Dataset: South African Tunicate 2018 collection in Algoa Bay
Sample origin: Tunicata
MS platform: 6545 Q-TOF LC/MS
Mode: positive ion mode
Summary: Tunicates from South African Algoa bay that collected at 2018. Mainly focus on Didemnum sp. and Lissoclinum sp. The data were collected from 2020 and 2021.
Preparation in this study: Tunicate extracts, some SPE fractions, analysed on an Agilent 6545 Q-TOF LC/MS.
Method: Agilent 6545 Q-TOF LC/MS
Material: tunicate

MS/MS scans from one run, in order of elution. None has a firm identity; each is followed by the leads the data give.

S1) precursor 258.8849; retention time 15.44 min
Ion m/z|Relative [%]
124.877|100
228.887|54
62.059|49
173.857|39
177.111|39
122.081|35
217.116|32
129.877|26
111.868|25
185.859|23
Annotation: Likely inorganic or metal-containing ion. Estimated probability 0.65.

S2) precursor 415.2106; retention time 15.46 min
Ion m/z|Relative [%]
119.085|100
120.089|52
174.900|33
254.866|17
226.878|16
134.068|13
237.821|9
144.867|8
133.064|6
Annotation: Best ion formula, uncertain: C24H31O6+. Some main peaks are unassigned, so the spectrum may be mixed.

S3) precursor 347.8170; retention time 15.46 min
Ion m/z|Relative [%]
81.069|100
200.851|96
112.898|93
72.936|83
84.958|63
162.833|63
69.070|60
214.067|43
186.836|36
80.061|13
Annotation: Likely inorganic or metal-containing ion. Estimated probability 0.65.

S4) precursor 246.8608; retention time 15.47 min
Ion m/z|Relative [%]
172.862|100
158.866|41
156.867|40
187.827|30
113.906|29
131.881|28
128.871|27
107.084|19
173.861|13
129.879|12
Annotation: Likely inorganic or metal-containing ion. Estimated probability 0.65.

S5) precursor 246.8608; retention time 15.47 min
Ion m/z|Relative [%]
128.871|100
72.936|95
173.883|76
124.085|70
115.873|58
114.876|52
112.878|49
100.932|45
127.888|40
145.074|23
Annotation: Likely inorganic or metal-containing ion. Estimated probability 0.65.

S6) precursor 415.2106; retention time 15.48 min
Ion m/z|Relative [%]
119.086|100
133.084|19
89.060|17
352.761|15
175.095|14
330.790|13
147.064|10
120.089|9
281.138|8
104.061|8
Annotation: Ion formula C24H31O6+; adduct and structure open. This scan alone may not settle the call. Estimated probability 0.93.
Fragment ions: 281.138 = C15H21O5+ | 119.086 = C9H11+

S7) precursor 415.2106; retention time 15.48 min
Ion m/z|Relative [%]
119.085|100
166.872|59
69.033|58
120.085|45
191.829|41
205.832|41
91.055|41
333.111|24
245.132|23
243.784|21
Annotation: Best ion formula, uncertain: C24H31O6+. Some main peaks are unassigned, so the spectrum may be mixed.

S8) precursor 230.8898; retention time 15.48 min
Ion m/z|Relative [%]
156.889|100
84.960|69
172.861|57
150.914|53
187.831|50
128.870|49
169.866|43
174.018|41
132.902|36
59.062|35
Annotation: Likely inorganic or metal-containing ion. Estimated probability 0.65.

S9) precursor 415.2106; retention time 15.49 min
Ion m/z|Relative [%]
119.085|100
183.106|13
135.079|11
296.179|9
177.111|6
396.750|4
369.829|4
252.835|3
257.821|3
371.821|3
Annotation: Ion formula C24H31O6+; adduct and structure open. This scan alone may not settle the call. Estimated probability 0.93.
Fragment ions: 119.085 = C9H11+

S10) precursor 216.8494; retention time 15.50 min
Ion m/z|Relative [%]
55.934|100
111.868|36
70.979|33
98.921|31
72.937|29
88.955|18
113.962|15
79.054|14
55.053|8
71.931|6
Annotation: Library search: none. Formula: undetermined.
